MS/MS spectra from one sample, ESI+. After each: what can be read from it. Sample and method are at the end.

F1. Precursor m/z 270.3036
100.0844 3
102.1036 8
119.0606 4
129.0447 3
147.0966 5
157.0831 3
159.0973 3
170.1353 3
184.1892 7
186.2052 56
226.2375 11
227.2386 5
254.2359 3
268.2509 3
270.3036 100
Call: Unassigned. Eluted at 569 s.

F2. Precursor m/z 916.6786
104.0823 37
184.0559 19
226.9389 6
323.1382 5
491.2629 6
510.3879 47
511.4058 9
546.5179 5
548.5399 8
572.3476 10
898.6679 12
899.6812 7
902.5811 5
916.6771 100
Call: Losses from the precursor: H2O to 898.6679. Small ions: 104.0823 C3H10N3O+. Eluted at 362 s.

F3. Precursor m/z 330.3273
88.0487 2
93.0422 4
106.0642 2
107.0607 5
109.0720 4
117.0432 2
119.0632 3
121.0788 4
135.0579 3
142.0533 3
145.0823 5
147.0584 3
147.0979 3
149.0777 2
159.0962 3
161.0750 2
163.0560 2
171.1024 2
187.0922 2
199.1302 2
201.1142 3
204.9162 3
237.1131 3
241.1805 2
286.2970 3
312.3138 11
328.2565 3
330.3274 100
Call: Small ions: 107.0607 C6H7N2+. Eluted at 326 s.

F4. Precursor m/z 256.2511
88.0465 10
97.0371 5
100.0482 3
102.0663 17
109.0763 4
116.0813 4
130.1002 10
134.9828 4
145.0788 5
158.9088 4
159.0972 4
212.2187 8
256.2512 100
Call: No confident match or formula. Eluted at 417 s.

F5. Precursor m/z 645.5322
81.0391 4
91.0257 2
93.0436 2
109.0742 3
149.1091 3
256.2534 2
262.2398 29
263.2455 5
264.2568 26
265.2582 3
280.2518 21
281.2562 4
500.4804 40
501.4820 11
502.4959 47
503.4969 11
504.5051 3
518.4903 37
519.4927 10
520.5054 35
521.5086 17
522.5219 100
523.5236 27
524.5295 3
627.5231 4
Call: Formula candidates: C38H69N4O4+ 0.19. Eluted at 503 s.

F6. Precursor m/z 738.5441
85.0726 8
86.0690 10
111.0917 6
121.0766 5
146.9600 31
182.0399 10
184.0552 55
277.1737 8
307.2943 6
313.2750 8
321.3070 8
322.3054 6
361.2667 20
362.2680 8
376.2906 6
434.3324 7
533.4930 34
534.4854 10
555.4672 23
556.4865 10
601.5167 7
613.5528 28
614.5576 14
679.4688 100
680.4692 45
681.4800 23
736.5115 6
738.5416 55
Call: Losses from the precursor: C3H9N to 679.4688. Small ions: 121.0766 C7H9N2+, 111.0917 C6H11N2+. Eluted at 537 s.

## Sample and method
Mass spectrometer: maXis
Study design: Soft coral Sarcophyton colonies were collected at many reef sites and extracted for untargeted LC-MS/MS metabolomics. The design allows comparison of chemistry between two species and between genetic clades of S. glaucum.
Run type: blank
Method: C18 reverse phase, ESI positive, maXis
Study: Sarcophyton coral samples from Palau
Tags: coral
Accession: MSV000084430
